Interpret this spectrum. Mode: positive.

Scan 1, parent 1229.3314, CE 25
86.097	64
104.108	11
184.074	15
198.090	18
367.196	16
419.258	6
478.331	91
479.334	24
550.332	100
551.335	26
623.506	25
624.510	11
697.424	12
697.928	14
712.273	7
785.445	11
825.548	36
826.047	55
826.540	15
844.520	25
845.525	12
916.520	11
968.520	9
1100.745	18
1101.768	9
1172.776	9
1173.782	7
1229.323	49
Low-mass fragments fit 104.108 C5H14NO+, 86.097 C5H12N+. Retention time: 8.7 min.

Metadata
Instrument: Thermo Q Exactive Plus Orbitrap
Sample metadata: method: positive mode, reversed phase C18; run type: pooled QC; chromatography: Reversed phase; ACQUITY UPLC CSH C18 (100 x 2.1mm,1.7um); material: Liver
Dataset: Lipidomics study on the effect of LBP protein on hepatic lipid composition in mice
